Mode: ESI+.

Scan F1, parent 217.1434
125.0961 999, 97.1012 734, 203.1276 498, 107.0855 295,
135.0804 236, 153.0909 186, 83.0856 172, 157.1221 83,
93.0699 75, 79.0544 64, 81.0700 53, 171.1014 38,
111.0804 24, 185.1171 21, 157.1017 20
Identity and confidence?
[M+H]+ of C11H20O4, probably Dimethyl azelate, COC(=O)CCCCCCCC(=O)OC. (p = 0.71). Elutes at 556 s.
Chance of each structure for C11H20O4 [M+H]+: 0.71 Dimethyl azelate, COC(=O)CCCCCCCC(=O)OC; 0.04 10-Methoxy-10-oxodecanoic acid, COC(=O)CCCCCCCCC(=O)O; 0.25 not listed
Peak formulas, by exact mass: 203.1276: C10H19O4+; 157.1221: C9H17O2+ from *CCCCCCCC(=O)OC; 153.0909: C9H13O2+; 135.0804: C9H11O+; 125.0961: C8H13O+; 107.0855: C8H11+; 97.1012: C7H13+; 93.0699: C7H9+; 83.0856: C6H11+; 81.0700: C6H9+; 79.0544: C6H7+

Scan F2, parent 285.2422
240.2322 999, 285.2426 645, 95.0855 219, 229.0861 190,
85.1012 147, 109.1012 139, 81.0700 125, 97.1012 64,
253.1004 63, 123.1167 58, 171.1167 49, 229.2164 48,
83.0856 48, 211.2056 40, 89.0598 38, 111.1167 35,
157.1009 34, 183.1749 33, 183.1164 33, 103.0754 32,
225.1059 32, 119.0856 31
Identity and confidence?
Tentative composition C17H33O3+. Elutes at 578 s.

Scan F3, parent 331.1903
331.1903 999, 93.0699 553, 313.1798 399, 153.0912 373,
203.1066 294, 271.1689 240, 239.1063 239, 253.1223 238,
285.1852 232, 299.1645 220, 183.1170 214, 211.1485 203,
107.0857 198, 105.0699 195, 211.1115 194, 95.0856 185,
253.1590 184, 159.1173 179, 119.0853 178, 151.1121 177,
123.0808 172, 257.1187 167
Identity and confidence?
Composition C20H27O4+; not identified further. A better scan would help confirm this. (p = 0.98). Elutes at 574 s.
Peak formulas, by exact mass: 331.1903: precursor; 313.1798: C20H25O3+; 299.1645: C19H23O3+; 285.1852: C19H25O2+; 271.1689: C18H23O2+; 253.1590: C18H21O+; 253.1223: C17H17O2+; 211.1485: C16H19+; 211.1115: C15H15O+; 203.1066: C13H15O2+; 183.1170: C14H15+; 159.1173: C12H15+; 153.0912: C9H13O2+; 151.1121: C10H15O+; 123.0808: C8H11O+; 119.0853: C9H11+; 107.0857: C8H11+; 105.0699: C8H9+; 95.0856: C7H11+; 93.0699: C7H9+

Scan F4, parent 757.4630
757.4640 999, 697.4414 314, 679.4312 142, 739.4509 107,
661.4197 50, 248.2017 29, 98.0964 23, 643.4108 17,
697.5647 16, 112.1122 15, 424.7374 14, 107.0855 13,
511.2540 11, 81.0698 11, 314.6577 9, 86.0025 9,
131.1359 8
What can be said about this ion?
Likely formula C42H64N2O10 ([M+H]+, ion C42H65N2O10+). (p = 0.74). Elutes at 569 s.
Chance of each structure for C42H64N2O10 [M+H]+: 0.05 CNCCNCC1(O)C2OC(=O)C=C2C2C(CC3(O)C2(C)CCC2C3(O)CC3CC(C(C)C4CCCC4)CCC4C(O)CCC2(C=O)C34OC(C)=O)C1O (in silico); 0.03 CNCCNCC1(O)C2OC(=O)C=C2C2C(CC3(OC(C)=O)C2(C)CCC2C3(O)CC3CC(C(C)C4CCCC4)CCC4C(O)CCC2(C=O)C34O)C1O (in silico); 0.03 CNCCNCC1(O)C2OC(=O)C=C2C2C(CC3(O)C2(C)CCC2C3(O)CC3CC(C(C)C4CCCC4)CCC4C(OC(C)=O)CCC2(C=O)C34O)C1O (in silico); 0.89 not listed
Peak formulas, by exact mass: 757.4640: precursor; 739.4509: C42H63N2O9+; 697.4414: C40H61N2O8+; 679.4312: C40H59N2O7+; 661.4197: C40H57N2O6+; 643.4108: C40H55N2O5+; 248.2017: C16H26NO+; 112.1122: C7H14N+; 107.0855: C8H11+; 98.0964: C6H12N+

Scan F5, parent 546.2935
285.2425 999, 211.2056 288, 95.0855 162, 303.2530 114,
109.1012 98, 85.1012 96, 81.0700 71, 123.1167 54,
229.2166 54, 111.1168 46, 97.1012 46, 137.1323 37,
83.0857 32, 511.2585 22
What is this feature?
A weak lead: SQMG 14:0, C23H44O11S, [M+NH4]+. (p = 0.67). Elutes at 578 s.
Peak formulas, by exact mass: 303.2530: C17H35O4+; 285.2425: C17H33O3+; 229.2166: C14H29O2+; 211.2056: C14H27O+; 123.1167: C9H15+; 111.1168: C8H15+; 109.1012: C8H13+; 97.1012: C7H13+; 95.0855: C7H11+; 85.1012: C6H13+; 81.0700: C6H9+

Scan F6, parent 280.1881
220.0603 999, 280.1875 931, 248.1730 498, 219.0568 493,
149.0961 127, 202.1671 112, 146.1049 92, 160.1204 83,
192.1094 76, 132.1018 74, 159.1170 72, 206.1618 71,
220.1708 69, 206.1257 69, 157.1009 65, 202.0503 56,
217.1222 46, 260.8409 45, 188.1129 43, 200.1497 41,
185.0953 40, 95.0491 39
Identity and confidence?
Composition C14H27NNaO3+; not identified further. This ion alone may not settle the call. Elutes at 552 s.

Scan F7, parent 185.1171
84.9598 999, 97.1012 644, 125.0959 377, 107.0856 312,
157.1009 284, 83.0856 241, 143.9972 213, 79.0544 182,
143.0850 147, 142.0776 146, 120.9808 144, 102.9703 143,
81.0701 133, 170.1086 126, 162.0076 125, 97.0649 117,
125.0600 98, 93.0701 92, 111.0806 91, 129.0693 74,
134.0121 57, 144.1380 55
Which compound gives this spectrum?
Composition C10H17O3+; not identified further. Elutes at 558 s.

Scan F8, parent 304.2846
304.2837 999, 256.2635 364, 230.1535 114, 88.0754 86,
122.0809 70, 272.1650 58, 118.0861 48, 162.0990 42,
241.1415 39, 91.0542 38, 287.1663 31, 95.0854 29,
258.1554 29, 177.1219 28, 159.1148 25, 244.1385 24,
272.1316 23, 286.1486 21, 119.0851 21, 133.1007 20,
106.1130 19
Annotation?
Tentative composition C17H38NO3+. A better scan would help confirm this. (p = 0.80). Elutes at 572 s.
Peak formulas, by exact mass: 304.2837: precursor; 256.2635: C16H34NO+; 133.1007: C10H13+; 122.0809: C4H12NO3+; 119.0851: C9H11+; 118.0861: C5H12NO2+; 95.0854: C7H11+; 91.0542: C7H7+; 88.0754: C4H10NO+

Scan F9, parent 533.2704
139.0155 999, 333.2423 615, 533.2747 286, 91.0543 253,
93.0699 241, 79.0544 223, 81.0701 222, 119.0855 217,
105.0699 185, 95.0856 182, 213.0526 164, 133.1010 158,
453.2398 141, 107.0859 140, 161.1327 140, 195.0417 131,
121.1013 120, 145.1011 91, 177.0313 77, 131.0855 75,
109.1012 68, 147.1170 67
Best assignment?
By mass alone: 161.1327 C12H17+, 147.1170 C11H15+, 145.1011 C11H13+, 133.1010 C10H13+, 131.0855 C10H11+, 121.1013 C9H13+, 119.0855 C9H11+, 109.1012 C8H13+, 107.0859 C8H11+, 105.0699 C8H9+, 95.0856 C7H11+, 93.0699 C7H9+, 91.0543 C7H7+, 81.0701 C6H9+, 79.0544 C6H7+. Possible markers: 91.0543 (benzyl or tropylium). Elutes at 572 s.

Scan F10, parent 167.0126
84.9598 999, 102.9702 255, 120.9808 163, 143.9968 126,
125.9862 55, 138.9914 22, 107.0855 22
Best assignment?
Reads as inorganic or metal-containing ion. (p = 0.80). Elutes at 550 s.

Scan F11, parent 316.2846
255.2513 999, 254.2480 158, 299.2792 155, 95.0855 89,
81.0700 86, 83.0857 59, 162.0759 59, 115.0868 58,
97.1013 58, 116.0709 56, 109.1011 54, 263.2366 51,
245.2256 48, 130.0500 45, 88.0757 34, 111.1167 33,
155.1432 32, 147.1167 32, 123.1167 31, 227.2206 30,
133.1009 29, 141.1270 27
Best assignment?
Tentative composition C18H38NO3+. Much of the strong signal is not assigned to this ion. Elutes at 574 s.

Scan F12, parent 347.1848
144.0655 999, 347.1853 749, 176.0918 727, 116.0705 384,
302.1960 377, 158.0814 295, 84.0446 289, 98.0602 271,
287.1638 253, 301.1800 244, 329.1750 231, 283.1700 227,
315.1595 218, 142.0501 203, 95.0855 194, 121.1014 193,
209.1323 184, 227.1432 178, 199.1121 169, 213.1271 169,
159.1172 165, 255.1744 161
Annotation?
Tentative composition C20H27O5+. (p = 0.82). Elutes at 550 s.
Peak formulas, by exact mass: 347.1853: precursor; 329.1750: C20H25O4+; 315.1595: C19H23O4+; 301.1800: C19H25O3+; 287.1638: C18H23O3+; 283.1700: C19H23O2+; 255.1744: C18H23O+; 227.1432: C16H19O+; 213.1271: C15H17O+; 209.1323: C16H17+; 199.1121: C14H15O+; 159.1172: C12H15+; 121.1014: C9H13+; 95.0855: C7H11+

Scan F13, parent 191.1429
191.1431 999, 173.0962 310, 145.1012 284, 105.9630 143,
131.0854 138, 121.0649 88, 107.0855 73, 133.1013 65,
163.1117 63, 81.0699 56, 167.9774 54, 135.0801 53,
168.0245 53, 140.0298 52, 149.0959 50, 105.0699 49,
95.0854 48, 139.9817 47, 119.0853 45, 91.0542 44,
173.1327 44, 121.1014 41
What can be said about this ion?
Composition C13H19O+; not identified further. (p = 1.00). Elutes at 558 s.
Peak formulas, by exact mass: 191.1431: precursor; 173.1327: C13H17+; 163.1117: C11H15O+; 149.0959: C10H13O+; 145.1012: C11H13+; 135.0801: C9H11O+; 133.1013: C10H13+; 131.0854: C10H11+; 121.1014: C9H13+; 121.0649: C8H9O+; 119.0853: C9H11+; 107.0855: C8H11+; 105.0699: C8H9+; 95.0854: C7H11+; 91.0542: C7H7+; 81.0699: C6H9+

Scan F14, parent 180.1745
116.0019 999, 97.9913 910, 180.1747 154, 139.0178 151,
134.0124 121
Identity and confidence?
Composition C12H22N+; not identified further. A better scan would help confirm this. Much of the strong signal is not assigned to this ion. Elutes at 549 s.

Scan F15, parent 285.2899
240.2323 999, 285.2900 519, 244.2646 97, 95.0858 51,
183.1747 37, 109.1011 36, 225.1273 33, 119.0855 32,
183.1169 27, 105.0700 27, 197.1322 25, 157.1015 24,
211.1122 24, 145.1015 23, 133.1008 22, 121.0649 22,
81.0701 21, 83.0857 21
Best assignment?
Likely N-[3-(Dimethylamino)propyl]dodecanamide, CCCCCCCCCCCC(=O)NCCCN(C)C or a close isomer (C17H36N2O, [M+H]+). (p = 0.75). Elutes at 569 s.
Chance of each structure for C17H36N2O [M+H]+: 0.75 N-[3-(Dimethylamino)propyl]dodecanamide, CCCCCCCCCCCC(=O)NCCCN(C)C; 0.25 not listed
Peak formulas, by exact mass: 285.2900: precursor; 240.2323: C15H30NO+; 95.0858: C7H11+

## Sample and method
Source given for the study: environmental samples
Acquired on: Q Exactive
Sample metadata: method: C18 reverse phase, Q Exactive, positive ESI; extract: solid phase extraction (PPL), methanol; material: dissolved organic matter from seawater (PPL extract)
Dataset: Lab ETNP 2017 and 2018
Keywords: DOM, marine metabolomes
Repository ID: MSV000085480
